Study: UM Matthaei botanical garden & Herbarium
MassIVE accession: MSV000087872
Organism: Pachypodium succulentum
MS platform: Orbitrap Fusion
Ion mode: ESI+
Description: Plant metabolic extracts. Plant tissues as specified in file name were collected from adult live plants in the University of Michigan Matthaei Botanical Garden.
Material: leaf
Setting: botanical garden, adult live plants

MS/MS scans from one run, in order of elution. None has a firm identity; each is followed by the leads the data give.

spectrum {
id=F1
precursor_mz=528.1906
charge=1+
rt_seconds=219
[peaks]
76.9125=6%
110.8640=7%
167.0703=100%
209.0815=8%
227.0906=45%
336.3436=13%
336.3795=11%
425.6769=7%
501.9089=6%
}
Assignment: Ion C20H34NO15+, likely [M+NH4]+ of C20H30O15; structure open. A better scan would help confirm this.
Ranked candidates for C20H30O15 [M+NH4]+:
- CC(=O)OCC1OC(OC2(COC(C)=O)OC(CO)C(O)C2O)C(OC(C)=O)C(OC(C)=O)C1O: 18%
- CC(=O)OC1C(OC2(CO)OC(CO)C(OC(C)=O)C2OC(C)=O)OC(CO)C(O)C1OC(C)=O: 4%
- CC(=O)OCC1OC(OC2OC(COC(C)=O)C(OC(C)=O)C(OC(C)=O)C2O)C(O)C(O)C1O: 3%
- something else: 75%
Peaks:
- m/z 167.0703 C9H11O3+
- m/z 209.0815 C11H13O4+
- m/z 227.0906 C11H15O5+

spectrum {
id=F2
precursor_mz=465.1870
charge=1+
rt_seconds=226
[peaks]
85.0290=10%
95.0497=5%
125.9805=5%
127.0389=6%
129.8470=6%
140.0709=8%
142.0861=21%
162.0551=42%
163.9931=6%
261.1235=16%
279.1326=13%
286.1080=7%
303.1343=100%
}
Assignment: Ion C22H29N2O9+, likely [M+H]+ of C22H28N2O9; structure open. A better scan would help confirm this.
Peaks:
- m/z 85.0290 C4H5O2+
- m/z 95.0497 C6H7O+
- m/z 127.0389 C6H7O3+
- m/z 140.0709 C7H10NO2+
- m/z 142.0861 C7H12NO2+
- m/z 162.0551 C9H8NO2+
- m/z 261.1235 C14H17N2O3+
- m/z 286.1080 C16H16NO4+ (C6H13NO5 lost)
- m/z 303.1343 C16H19N2O4+ (C6H10O5 lost)

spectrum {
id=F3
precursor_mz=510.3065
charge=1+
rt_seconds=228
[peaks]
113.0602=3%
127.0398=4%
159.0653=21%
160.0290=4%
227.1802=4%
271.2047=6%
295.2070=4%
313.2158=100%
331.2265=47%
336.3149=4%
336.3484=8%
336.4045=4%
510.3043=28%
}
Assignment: Best ion formula, uncertain: C27H44NO8+.
Peaks:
- m/z 159.0653 C7H11O4+
- m/z 271.2047 C19H27O+
- m/z 313.2158 C21H29O2+ (C6H15NO6 lost)
- m/z 331.2265 C21H31O3+ (C6H13NO5 lost)
- m/z 510.3043 C27H44NO8+ (precursor)

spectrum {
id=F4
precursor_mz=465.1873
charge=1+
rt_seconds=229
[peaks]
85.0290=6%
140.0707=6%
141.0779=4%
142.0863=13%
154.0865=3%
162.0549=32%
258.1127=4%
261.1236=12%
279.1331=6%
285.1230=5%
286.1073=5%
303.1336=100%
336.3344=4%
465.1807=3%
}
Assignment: Ion C22H29N2O9+, likely [M+H]+ of C22H28N2O9; structure open. A better scan would help confirm this.
Peaks:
- m/z 85.0290 C4H5O2+
- m/z 140.0707 C7H10NO2+
- m/z 142.0863 C7H12NO2+
- m/z 162.0549 C9H8NO2+
- m/z 258.1127 C15H16NO3+
- m/z 261.1236 C14H17N2O3+
- m/z 279.1331 C14H19N2O4+ (C8H10O5 lost)
- m/z 285.1230 C16H17N2O3+ (C6H12O6 lost)
- m/z 286.1073 C16H16NO4+ (C6H13NO5 lost)
- m/z 303.1336 C16H19N2O4+ (C6H10O5 lost)

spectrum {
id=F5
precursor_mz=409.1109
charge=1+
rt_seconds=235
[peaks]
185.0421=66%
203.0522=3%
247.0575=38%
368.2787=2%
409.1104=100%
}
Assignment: [M+Na]+ of C17H22O10; a weak lead is Sinapoylhexoside, COc1cc(C=CC(=O)OC2OC(CO)C(O)C(O)C2O)cc(OC)c1O or something close to it.
Ranked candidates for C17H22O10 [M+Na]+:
- Sinapoylhexoside, COc1cc(C=CC(=O)OC2OC(CO)C(O)C(O)C2O)cc(OC)c1O: 13%
- Sinapic acid O-glucoside, COc1cc(C=CC(=O)O)cc(OC)c1OC1OC(CO)C(O)C(O)C1O: 7%
- something else: 80%
Peaks:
- m/z 185.0421 C6H10NaO5+
- m/z 203.0522 C6H12NaO6+
- m/z 247.0575 C11H12NaO5+ (C6H10O5 lost)
- m/z 409.1104 C17H22NaO10+ (precursor)

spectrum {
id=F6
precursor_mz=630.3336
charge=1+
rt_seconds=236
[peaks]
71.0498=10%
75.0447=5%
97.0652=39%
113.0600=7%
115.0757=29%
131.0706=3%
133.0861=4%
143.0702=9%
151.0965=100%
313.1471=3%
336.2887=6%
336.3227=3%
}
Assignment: Ion C27H52NO15+, likely [M+NH4]+ of C27H48O15; structure open. A better scan would help confirm this.
Peaks:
- m/z 71.0498 C4H7O+
- m/z 75.0447 C3H7O2+
- m/z 97.0652 C6H9O+
- m/z 113.0600 C6H9O2+
- m/z 115.0757 C6H11O2+
- m/z 133.0861 C6H13O3+
- m/z 143.0702 C7H11O3+
- m/z 151.0965 C6H15O4+
- m/z 336.2887 C21H38NO2+

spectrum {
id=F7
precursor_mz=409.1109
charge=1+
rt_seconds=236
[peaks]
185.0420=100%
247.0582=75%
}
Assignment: [M+Na]+ of C17H22O10; a weak lead is Sinapic acid O-glucoside, COc1cc(C=CC(=O)O)cc(OC)c1OC1OC(CO)C(O)C(O)C1O or something close to it.
Peaks:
- m/z 185.0420 C6H10NaO5+
- m/z 247.0582 C11H12NaO5+ (C6H10O5 lost)

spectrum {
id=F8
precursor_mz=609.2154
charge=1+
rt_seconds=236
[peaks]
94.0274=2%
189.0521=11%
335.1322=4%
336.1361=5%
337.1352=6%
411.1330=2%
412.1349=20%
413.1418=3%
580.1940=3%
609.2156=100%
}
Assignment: Ion C27H38NaO14+, likely [M+Na]+ of C27H38O14; structure open. A better scan would help confirm this.
Ranked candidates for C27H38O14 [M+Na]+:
- COc1cc(C(O)C(CO)Oc2c(OC)cc(CCCO)cc2OC2OC(CO)C(O)C(O)C2O)cc(OC)c1O (in silico): 8%
- COc1cc(C(C)O)cc(OC)c1OC(CO)C(O)c1cc(OC)c(OC2OC(CO)C(O)C(O)C2O)c(OC)c1 (in silico): 6%
- something else: 86%
Peaks:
- m/z 189.0521 C9H10NaO3+
- m/z 413.1418 C17H26NaO10+ (C10H12O4 lost)
- m/z 609.2156 C27H38NaO14+ (precursor)

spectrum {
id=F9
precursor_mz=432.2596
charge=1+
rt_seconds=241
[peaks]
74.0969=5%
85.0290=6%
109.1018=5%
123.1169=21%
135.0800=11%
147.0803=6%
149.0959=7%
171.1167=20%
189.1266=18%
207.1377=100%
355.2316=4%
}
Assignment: Ion C21H38NO8+, likely [M+NH4]+ of C21H34O8; structure open.
Peaks:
- m/z 85.0290 C4H5O2+
- m/z 109.1018 C8H13+
- m/z 123.1169 C9H15+
- m/z 135.0800 C9H11O+
- m/z 147.0803 C10H11O+
- m/z 149.0959 C10H13O+
- m/z 171.1167 C13H15+
- m/z 189.1266 C13H17O+
- m/z 207.1377 C13H19O2+

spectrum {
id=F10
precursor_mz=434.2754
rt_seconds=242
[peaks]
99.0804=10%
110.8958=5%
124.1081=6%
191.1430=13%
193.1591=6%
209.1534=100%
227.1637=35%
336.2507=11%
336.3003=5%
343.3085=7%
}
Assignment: Ion C21H40NO8+, likely [M+NH4]+ of C21H36O8; structure open.
Peaks:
- m/z 99.0804 C6H11O+
- m/z 191.1430 C13H19O+
- m/z 193.1591 C13H21O+
- m/z 209.1534 C13H21O2+
- m/z 227.1637 C13H23O3+

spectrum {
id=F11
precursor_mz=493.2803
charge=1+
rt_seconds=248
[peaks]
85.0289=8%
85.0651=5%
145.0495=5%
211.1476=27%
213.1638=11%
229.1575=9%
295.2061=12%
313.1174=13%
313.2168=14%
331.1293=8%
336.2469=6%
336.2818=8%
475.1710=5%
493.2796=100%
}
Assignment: Ion formula C27H41O8+; adduct and structure open. Class: Steroids and steroid derivatives. A better scan would help confirm this.
Peaks:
- m/z 85.0289 C4H5O2+
- m/z 85.0651 C5H9O+
- m/z 145.0495 C6H9O4+
- m/z 211.1476 C16H19+
- m/z 213.1638 C16H21+
- m/z 295.2061 C21H27O+ (C6H14O7 lost)
- m/z 313.2168 C21H29O2+ (C6H12O6 lost)
- m/z 336.2818 C25H36+•
- m/z 493.2796 C27H41O8+ (precursor)

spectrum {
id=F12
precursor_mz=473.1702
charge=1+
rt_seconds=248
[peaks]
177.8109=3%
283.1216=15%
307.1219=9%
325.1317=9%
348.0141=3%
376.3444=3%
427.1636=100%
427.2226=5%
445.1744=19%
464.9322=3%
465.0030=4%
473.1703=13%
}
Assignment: Neutral losses: CO to 445.1744, CH2O2 to 427.1636. Formula candidates: C27H25N2O6+, score 0.79. Top candidate: [M+H]+ of C27H24N2O6. If C27H25N2O6+: assigned ions: 445.1744 C26H25N2O5+, 427.1636 C26H23N2O4+, 307.1219 C22H15N2+.

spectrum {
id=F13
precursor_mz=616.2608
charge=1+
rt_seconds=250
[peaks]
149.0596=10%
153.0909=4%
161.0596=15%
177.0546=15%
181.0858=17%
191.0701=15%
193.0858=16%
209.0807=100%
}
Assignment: [M+NH4]+ of C28H38O14; a weak lead is COc1cc(C=CCO)cc(OC)c1OC(CO)C(O)c1cc(OC)c(OC2OC(CO)C(O)C(O)C2O)c(OC)c1 or something close to it. Class: Lignan glycosides.
Ranked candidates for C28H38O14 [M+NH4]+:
- COc1cc(C=CCO)cc(OC)c1OC(CO)C(O)c1cc(OC)c(OC2OC(CO)C(O)C(O)C2O)c(OC)c1: 11%
- COc1cc(C(O)C(COC2OC(CO)C(O)C(O)C2O)Oc2c(OC)cc(C=CCO)cc2OC)cc(OC)c1O: 9%
- COc1cc(C(O)C(CO)Oc2c(OC)cc(C=CCOC3OC(CO)C(O)C(O)C3O)cc2OC)cc(OC)c1O: 4%
- COc1cc(C(O)C(COC2C(O)OC(CO)C(O)C2O)Oc2c(OC)cc(C=CCO)cc2OC)cc(OC)c1O: 3%
- something else: 73%
Peaks:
- m/z 149.0596 C9H9O2+
- m/z 153.0909 C9H13O2+
- m/z 161.0596 C10H9O2+
- m/z 177.0546 C10H9O3+
- m/z 181.0858 C10H13O3+
- m/z 191.0701 C11H11O3+
- m/z 193.0858 C11H13O3+
- m/z 209.0807 C11H13O4+

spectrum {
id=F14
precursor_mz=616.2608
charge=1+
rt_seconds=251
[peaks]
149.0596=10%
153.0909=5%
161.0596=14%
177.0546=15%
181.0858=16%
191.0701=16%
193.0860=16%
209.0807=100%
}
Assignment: [M+NH4]+ of C28H38O14; a weak lead is COc1cc(C=CCO)cc(OC)c1OC(CO)C(O)c1cc(OC)c(OC2OC(CO)C(O)C(O)C2O)c(OC)c1 or something close to it.
Ranked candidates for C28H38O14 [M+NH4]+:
- COc1cc(C=CCO)cc(OC)c1OC(CO)C(O)c1cc(OC)c(OC2OC(CO)C(O)C(O)C2O)c(OC)c1: 11%
- COc1cc(C(O)C(COC2OC(CO)C(O)C(O)C2O)Oc2c(OC)cc(C=CCO)cc2OC)cc(OC)c1O: 9%
- COc1cc(C(O)C(CO)Oc2c(OC)cc(C=CCOC3OC(CO)C(O)C(O)C3O)cc2OC)cc(OC)c1O: 4%
- COc1cc(C(O)C(COC2C(O)OC(CO)C(O)C2O)Oc2c(OC)cc(C=CCO)cc2OC)cc(OC)c1O: 3%
- something else: 73%
Peaks:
- m/z 149.0596 C9H9O2+
- m/z 153.0909 C9H13O2+
- m/z 161.0596 C10H9O2+
- m/z 177.0546 C10H9O3+
- m/z 181.0858 C10H13O3+
- m/z 191.0701 C11H11O3+
- m/z 193.0860 C11H13O3+
- m/z 209.0807 C11H13O4+

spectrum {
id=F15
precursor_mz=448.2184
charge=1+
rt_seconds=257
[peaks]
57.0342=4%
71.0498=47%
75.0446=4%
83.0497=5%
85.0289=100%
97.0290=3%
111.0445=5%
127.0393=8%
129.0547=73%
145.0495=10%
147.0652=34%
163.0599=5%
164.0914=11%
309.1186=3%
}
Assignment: [M+NH4]+ of C20H30O10; a weak lead is CC1OC(OC2C(O)C(CO)OC(OCCc3ccccc3)C2O)C(O)C(O)C1O or something close to it.
Ranked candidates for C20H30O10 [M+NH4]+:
- 2-Phenylethyl D-rutinoside, CC1OC(OCC2OC(OCCc3ccccc3)C(O)C(O)C2O)C(O)C(O)C1O: 30%
- CC1OC(OC2C(O)C(CO)OC(OCCc3ccccc3)C2O)C(O)C(O)C1O: 5%
- CC1OC(OC2C(OCCc3ccccc3)OC(CO)C(O)C2O)C(O)C(O)C1O: 4%
- something else: 61%
Peaks:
- m/z 57.0342 C3H5O+
- m/z 71.0498 C4H7O+
- m/z 75.0446 C3H7O2+
- m/z 83.0497 C5H7O+
- m/z 85.0289 C4H5O2+
- m/z 111.0445 C6H7O2+
- m/z 127.0393 C6H7O3+
- m/z 129.0547 C6H9O3+
- m/z 145.0495 C6H9O4+
- m/z 147.0652 C6H11O4+
- m/z 163.0599 C6H11O5+
- m/z 164.0914 C6H14NO4+

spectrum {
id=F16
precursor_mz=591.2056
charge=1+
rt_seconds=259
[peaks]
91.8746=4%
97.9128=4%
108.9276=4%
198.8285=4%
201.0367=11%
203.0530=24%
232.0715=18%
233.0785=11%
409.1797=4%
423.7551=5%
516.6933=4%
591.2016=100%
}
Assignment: Formula candidates: C27H36NaO13+, score 0.45.

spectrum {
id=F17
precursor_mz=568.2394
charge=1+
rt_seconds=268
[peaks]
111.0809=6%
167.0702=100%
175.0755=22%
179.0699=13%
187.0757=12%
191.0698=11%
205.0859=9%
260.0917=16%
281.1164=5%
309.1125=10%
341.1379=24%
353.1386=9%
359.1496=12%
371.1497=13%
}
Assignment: [M+NH4]+ of C27H34O12; a weak lead is Scorzonoside, COc1cc(C2Oc3c(OC)cc(C=CCO)cc3C2CO)cc(OC)c1OC1OC(CO)C(O)C(O)C1O or something close to it.
Ranked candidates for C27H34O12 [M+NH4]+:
- Scorzonoside, COc1cc(C2Oc3c(OC)cc(C=CCO)cc3C2CO)cc(OC)c1OC1OC(CO)C(O)C(O)C1O: 13%
- COc1cc(C2Oc3c(OC)cc(C=CCO)cc3C2COC2OC(CO)C(O)C(O)C2O)cc(OC)c1O: 4%
- something else: 83%
Peaks:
- m/z 111.0809 C7H11O+
- m/z 167.0702 C9H11O3+
- m/z 175.0755 C11H11O2+
- m/z 179.0699 C10H11O3+
- m/z 187.0757 C12H11O2+
- m/z 191.0698 C11H11O3+
- m/z 205.0859 C12H13O3+
- m/z 260.0917 C14H14NO4+
- m/z 281.1164 C18H17O3+
- m/z 309.1125 C19H17O4+
- m/z 341.1379 C20H21O5+
- m/z 359.1496 C20H23O6+
- m/z 371.1497 C21H23O6+ (C6H15NO6 lost)

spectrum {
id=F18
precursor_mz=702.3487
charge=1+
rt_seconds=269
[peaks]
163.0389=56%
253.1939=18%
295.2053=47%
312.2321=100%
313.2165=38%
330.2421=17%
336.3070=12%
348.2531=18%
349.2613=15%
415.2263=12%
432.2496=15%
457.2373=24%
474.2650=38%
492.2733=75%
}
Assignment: Formula candidates: C41H47F3N3O4+, score 0.85. Top candidate: [M+H]+ of C41H46F3N3O4. If C41H47F3N3O4+: main product ions: 474.2650 C30H36NO4+, 295.2053 C21H27O+, 163.0389 C9H7O3+.

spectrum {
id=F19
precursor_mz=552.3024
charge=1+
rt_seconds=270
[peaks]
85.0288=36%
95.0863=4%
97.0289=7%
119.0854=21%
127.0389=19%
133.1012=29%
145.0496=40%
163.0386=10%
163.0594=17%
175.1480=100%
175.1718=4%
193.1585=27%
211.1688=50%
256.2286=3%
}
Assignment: Ion C25H46NO12+, likely [M+NH4]+ of C25H42O12; structure open. A better scan would help confirm this.
Peaks:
- m/z 85.0288 C4H5O2+
- m/z 95.0863 C7H11+
- m/z 97.0289 C5H5O2+
- m/z 119.0854 C9H11+
- m/z 127.0389 C6H7O3+
- m/z 133.1012 C10H13+
- m/z 145.0496 C6H9O4+
- m/z 163.0386 C9H7O3+
- m/z 163.0594 C6H11O5+
- m/z 175.1480 C13H19+
- m/z 193.1585 C13H21O+
- m/z 211.1688 C13H23O2+

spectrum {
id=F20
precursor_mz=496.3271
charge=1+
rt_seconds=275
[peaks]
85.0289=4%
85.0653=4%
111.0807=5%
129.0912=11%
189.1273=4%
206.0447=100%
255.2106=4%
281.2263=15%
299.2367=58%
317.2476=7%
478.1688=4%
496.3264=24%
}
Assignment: Best ion formula, uncertain: C27H46NO7+.
Peaks:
- m/z 111.0807 C7H11O+
- m/z 129.0912 C7H13O2+
- m/z 189.1273 C13H17O+
- m/z 206.0447 C10H8NO4+
- m/z 299.2367 C21H31O+ (C6H15NO6 lost)
- m/z 317.2476 C21H33O2+ (C6H13NO5 lost)
- m/z 496.3264 C27H46NO7+ (precursor)

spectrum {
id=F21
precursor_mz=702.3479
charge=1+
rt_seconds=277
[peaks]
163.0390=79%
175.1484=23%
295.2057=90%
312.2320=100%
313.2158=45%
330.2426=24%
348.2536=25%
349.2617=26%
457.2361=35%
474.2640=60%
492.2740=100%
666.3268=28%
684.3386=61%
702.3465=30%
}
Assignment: Neutral losses: H2O to 684.3386, 2 H2O to 666.3268. Formula candidates: C37H52NO12+, score 0.80. Top candidate: [M+H]+ of C37H51NO12. If C37H52NO12+: main product ions: 684.3386 C37H50NO11+, 666.3268 C37H48NO10+, 492.2740 C30H38NO5+, 474.2640 C30H36NO4+, 348.2536 C21H34NO3+, 330.2426 C21H32NO2+, 313.2158 C21H29O2+, 312.2320 C21H30NO+, 295.2057 C21H27O+, 175.1484 C13H19+, 163.0390 C9H7O3+.

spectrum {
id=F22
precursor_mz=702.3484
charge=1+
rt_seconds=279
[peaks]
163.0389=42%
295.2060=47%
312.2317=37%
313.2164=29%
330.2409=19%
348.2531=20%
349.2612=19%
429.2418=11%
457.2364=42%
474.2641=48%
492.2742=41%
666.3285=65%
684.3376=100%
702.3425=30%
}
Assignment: Neutral losses: H2O to 684.3376, 2 H2O to 666.3285. Formula candidates: C32H57NNaO12S+, score 0.10.

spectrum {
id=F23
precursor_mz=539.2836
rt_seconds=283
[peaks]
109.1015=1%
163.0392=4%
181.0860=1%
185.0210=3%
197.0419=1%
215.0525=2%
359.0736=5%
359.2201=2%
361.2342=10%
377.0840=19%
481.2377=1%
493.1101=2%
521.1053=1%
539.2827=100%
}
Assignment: Best ion formula, uncertain: C28H43O10+. A better scan would help confirm this.

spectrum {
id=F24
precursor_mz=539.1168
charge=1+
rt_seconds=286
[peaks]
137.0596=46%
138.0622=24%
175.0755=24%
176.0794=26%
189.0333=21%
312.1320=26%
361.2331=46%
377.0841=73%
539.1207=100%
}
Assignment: Ion C25H24NaO12+, likely [M+Na]+ of C25H24O12; structure open.
Ranked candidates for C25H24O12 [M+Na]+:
- Isochlorogenic acid A, O=C(C=Cc1ccc(O)c(O)c1)OC1CC(O)(C(=O)O)CC(OC(=O)C=Cc2ccc(O)c(O)c2)C1O: 34%
- 3,4-di-O-caffeoylquinic acid, O=C(C=Cc1ccc(O)c(O)c1)OC1CC(O)(C(=O)O)CC(O)C1OC(=O)C=Cc1ccc(O)c(O)c1: 5%
- something else: 61%
Peaks:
- m/z 137.0596 C8H9O2+
- m/z 175.0755 C11H11O2+
- m/z 377.0841 C16H18NaO9+ (C9H6O3 lost)
- m/z 539.1207 C25H24NaO12+ (precursor)

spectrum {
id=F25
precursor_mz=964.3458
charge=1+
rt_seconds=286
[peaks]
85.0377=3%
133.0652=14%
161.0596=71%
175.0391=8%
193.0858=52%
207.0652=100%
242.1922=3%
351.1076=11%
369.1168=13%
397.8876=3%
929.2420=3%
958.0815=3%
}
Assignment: Best ion formula, uncertain: C45H58NO22+. This ion alone may not settle the call.
Peaks:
- m/z 133.0652 C9H9O+
- m/z 161.0596 C10H9O2+
- m/z 175.0391 C10H7O3+
- m/z 193.0858 C11H13O3+
- m/z 207.0652 C11H11O4+
- m/z 351.1076 C17H19O8+
- m/z 369.1168 C17H21O9+

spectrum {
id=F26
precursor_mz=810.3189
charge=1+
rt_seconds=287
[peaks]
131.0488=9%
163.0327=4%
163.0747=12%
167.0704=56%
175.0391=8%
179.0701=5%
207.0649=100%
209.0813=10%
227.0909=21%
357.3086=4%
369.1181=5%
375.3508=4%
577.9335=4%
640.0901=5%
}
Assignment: Ion C38H52NO18+, likely [M+NH4]+ of C38H48O18; structure open.
Peaks:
- m/z 131.0488 C9H7O+
- m/z 163.0747 C10H11O2+
- m/z 167.0704 C9H11O3+
- m/z 175.0391 C10H7O3+
- m/z 179.0701 C10H11O3+
- m/z 207.0649 C11H11O4+
- m/z 209.0813 C11H13O4+
- m/z 227.0909 C11H15O5+
- m/z 369.1181 C17H21O9+

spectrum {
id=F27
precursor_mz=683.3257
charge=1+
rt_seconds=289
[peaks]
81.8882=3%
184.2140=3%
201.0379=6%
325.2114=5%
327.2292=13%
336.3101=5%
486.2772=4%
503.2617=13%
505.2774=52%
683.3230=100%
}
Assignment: Ion C32H52NaO14+, likely [M+Na]+ of C32H52O14; structure open.
Peaks:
- m/z 201.0379 C6H10NaO6+
- m/z 327.2292 C20H32NaO2+
- m/z 503.2617 C26H40NaO8+ (C6H12O6 lost)
- m/z 505.2774 C26H42NaO8+ (C6H10O6 lost)
- m/z 683.3230 C32H52NaO14+ (precursor)

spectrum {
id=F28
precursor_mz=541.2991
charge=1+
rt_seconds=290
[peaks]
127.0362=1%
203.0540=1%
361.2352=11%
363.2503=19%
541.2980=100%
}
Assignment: Ion C26H46NaO10+, likely [M+Na]+ of C26H46O10; structure open.
Peaks:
- m/z 361.2352 C20H34NaO4+ (C6H12O6 lost)
- m/z 363.2503 C20H36NaO4+ (C6H10O6 lost)
- m/z 541.2980 C26H46NaO10+ (precursor)

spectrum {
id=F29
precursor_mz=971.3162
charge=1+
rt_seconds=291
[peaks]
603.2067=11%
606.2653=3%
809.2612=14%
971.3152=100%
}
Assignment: Best ion formula, uncertain: C45H56NaO22+.
Peaks:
- m/z 809.2612 C39H46NaO17+ (C6H10O5 lost)
- m/z 971.3152 C45H56NaO22+ (precursor)
